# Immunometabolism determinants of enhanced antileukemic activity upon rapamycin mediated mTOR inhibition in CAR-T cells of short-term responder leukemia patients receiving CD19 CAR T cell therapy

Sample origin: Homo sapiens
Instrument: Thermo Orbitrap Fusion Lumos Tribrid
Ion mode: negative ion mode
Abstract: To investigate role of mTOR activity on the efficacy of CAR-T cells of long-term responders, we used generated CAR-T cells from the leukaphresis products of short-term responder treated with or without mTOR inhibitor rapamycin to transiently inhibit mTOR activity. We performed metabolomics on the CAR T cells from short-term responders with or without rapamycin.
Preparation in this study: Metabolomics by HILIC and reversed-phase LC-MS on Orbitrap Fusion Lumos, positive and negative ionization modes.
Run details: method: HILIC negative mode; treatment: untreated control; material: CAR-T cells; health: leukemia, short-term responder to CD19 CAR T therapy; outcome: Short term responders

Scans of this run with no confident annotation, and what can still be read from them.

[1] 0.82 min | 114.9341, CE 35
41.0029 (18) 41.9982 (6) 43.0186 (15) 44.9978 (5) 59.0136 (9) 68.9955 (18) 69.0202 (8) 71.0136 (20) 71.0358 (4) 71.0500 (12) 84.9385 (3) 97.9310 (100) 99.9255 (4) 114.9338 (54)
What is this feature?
No annotation. The spectrum may be mixed.

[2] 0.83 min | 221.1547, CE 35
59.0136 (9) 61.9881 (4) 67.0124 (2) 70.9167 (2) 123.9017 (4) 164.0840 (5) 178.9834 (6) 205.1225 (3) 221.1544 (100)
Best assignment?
Ion formula C14H21O2-; adduct and structure open.

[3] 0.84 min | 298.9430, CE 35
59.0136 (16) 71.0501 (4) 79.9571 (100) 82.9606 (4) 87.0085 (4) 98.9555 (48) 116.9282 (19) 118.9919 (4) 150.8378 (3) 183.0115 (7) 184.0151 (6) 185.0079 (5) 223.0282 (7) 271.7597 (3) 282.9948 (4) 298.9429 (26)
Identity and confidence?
Reads as inorganic or metal-containing ion.

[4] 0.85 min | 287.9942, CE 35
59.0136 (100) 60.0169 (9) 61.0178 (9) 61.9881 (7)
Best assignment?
Low-mass fragments fit 59.0136 C2H3O2-. Candidate ion formulas, none certain: C8H8N3O5P2- (score 0.26, explains 63%).

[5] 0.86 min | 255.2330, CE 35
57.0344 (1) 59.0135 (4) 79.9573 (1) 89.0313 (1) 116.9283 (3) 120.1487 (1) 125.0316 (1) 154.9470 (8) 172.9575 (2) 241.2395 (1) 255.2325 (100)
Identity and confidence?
C16H31O2-; most likely C16H32O2 as [M-H]-. No structure assigned.

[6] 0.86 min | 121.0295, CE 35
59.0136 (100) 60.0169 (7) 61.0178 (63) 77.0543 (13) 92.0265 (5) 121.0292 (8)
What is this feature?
C7H5O2-; most likely C7H6O2 as [M-H]-. No structure assigned.

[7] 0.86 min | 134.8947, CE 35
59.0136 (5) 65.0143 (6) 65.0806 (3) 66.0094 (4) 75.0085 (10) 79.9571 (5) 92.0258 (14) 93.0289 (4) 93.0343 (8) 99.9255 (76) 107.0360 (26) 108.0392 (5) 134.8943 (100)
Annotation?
No annotation.

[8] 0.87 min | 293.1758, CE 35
61.9880 (6) 71.0136 (15)[C3H3O2-] 96.9597 (17) 136.0889 (39)[C9H12O-•] 177.0917 (8)[C11H13O2-] 192.1151 (26)[C12H16O2-•] 193.1592 (53)[C13H21O-] 205.1228 (5)[C13H17O2-] 220.1463 (50)[C14H20O2-•] 221.1540 (100)[C14H21O2-] 236.1048 (51)[C13H16O4-•] 249.1855 (9)[C16H25O2-] 293.1762 (10)[C17H25O4- precursor]
What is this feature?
[M-H]- of C17H26O4; probably CC(C)(C)C1=CC(O)(CCC(=O)O)C=C(C(C)(C)C)C1=O or a near isomer. Likely class: Prenol lipids.
Candidates for C17H26O4 [M-H]-, with the chance of each: 45% CC(C)(C)C1=CC(O)(CCC(=O)O)C=C(C(C)(C)C)C1=O; 55% other

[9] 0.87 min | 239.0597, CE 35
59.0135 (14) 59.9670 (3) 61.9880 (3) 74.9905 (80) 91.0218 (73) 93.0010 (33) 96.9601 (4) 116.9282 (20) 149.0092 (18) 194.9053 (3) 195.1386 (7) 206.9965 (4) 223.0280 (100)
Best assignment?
Mass differences fit C6H10O4 to 93.0010. Candidate ion formulas, none certain: C8H15O6S- (score 0.85, explains 72%). The first would be C8H16O6S as [M-H]-. If C8H15O6S-: fragments: 223.0280 C7H11O6S-, 149.0092 C4H5O6-, 93.0010 C2H5O2S-, 91.0218 C3H7OS-, 74.9905 C2H3OS-, 59.0135 C2H3O2-.

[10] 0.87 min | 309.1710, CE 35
59.0136 (11)[C2H3O2-] 61.9881 (5) 96.9599 (24) 99.0085 (18)[C4H3O3-] 101.0605 (3) 115.0763 (3) 119.0168 (4) 151.0399 (29)[C8H7O3-] 151.0760 (4) 151.1124 (4)[C10H15O-] 152.0841 (100)[C9H12O2-•] 162.1049 (10) 179.1077 (6)[C11H15O2-] 180.0791 (6) 183.1389 (4)[C11H19O2-] 193.0865 (4)[C11H13O3-] 208.1102 (6) 209.1545 (43)[C13H21O2-] 219.1754 (4) 252.1001 (5) 265.1806 (5)[C16H25O3-] 309.1719 (29)[C17H25O5- precursor]
Annotation?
C17H25O5-; most likely C17H26O5 as [M-H]-. No structure assigned.

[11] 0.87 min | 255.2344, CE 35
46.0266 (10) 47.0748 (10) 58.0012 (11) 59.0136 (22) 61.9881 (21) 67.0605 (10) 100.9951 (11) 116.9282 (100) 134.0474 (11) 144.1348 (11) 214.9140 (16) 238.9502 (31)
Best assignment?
Low-mass fragments fit 59.0136 C2H3O2-.

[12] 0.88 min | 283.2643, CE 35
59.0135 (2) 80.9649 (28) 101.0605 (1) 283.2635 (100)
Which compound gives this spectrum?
Best ion formula, uncertain: C18H35O2-.

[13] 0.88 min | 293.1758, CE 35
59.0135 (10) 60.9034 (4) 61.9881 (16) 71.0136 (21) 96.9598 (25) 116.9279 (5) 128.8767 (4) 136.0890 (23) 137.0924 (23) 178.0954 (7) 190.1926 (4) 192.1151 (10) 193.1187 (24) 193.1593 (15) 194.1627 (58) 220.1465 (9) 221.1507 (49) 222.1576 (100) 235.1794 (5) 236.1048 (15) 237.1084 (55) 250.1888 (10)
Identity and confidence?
Best ion formula, uncertain: C17H25O4-. Much of the strong signal is not assigned to this ion.

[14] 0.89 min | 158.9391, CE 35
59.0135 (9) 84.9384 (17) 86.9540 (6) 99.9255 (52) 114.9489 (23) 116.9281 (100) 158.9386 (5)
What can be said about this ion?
Reads as inorganic or metal-containing ion.

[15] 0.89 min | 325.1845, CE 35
59.0137 (13)[C2H3O2-] 79.9572 (3) 170.0040 (4) 183.0119 (86)[C8H7O3S-] 184.0197 (14)[C8H8O3S-•] 197.0276 (36)[C9H9O3S-] 198.0353 (12)[C9H10O3S-•] 325.1840 (100)[C18H29O3S- precursor]
Identity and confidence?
Tentatively 4-dodecan-6-ylbenzenesulfonic acid, CCCCCCC(CCCCC)c1ccc(S(=O)(=O)O)cc1 or a related isomer (C18H30O3S, [M-H]-). Likely class: Benzene and substituted derivatives.
Candidates for C18H30O3S [M-H]-, with the chance of each: 30% 4-dodecan-3-ylbenzenesulfonic acid, CCCCCCCCCC(CC)c1ccc(S(=O)(=O)O)cc1; 9% 4-dodecan-2-ylbenzenesulfonic acid, CCCCCCCCCCC(C)c1ccc(S(=O)(=O)O)cc1; 3% 4-dodecan-6-ylbenzenesulfonic acid, CCCCCCC(CCCCC)c1ccc(S(=O)(=O)O)cc1; 3% 4-(4,6,8-trimethylnonan-3-yl)benzenesulfonic acid, CCC(c1ccc(S(=O)(=O)O)cc1)C(C)CC(C)CC(C)C; 55% other

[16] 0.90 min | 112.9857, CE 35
40.0189 (4) 41.0029 (3) 68.9955 (100)[CF3-]
Which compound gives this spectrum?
Tentatively Trifluoroacetic acid, O=C(O)C(F)(F)F or a related isomer (C2HF3O2, [M-H]-). Likely class: Carboxylic acids and derivatives.
Candidates for C2HF3O2 [M-H]-, with the chance of each: 49% Trifluoroacetic acid, O=C(O)C(F)(F)F; 51% other

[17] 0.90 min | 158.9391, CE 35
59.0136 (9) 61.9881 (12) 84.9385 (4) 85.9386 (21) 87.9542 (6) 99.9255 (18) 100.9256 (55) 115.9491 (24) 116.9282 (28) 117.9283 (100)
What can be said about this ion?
Reads as inorganic or metal-containing ion.

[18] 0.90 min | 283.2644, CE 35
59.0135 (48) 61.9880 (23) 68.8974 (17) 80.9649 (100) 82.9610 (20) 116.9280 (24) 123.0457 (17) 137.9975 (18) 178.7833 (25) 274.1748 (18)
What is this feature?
Best ion formula, uncertain: C18H35O2-. Much of the strong signal is not assigned to this ion.

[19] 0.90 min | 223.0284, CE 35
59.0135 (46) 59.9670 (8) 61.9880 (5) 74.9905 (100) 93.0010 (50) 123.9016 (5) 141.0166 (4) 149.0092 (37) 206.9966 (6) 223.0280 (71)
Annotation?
Candidate ion formulas, none certain: C7H11O6S- (score 0.87, explains 66%). The first would be C7H12O6S as [M-H]-. If C7H11O6S-: peaks explained: 206.9966 C6H7O6S-, 149.0092 C4H5O6-, 93.0010 C2H5O2S-, 74.9905 C2H3OS-, 59.0135 C2H3O2-.

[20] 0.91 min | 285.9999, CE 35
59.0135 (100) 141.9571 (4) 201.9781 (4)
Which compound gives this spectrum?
Low-mass fragments fit 59.0135 C2H3O2-. Candidate ion formulas, none certain: C11H6F2NO4S- (score 0.18, explains 60%).

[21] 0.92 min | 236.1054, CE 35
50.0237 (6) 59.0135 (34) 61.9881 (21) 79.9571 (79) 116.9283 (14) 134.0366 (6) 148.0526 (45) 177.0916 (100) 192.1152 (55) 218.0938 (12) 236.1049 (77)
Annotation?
Mass differences fit H2O to 218.0938, CO2 to 192.1152. Low-mass fragments fit 59.0135 C2H3O2-.

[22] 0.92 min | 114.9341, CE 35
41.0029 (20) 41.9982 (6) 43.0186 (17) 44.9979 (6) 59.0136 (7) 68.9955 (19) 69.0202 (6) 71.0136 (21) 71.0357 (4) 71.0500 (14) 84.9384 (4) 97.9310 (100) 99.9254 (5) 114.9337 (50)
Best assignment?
No annotation. The spectrum may be mixed.
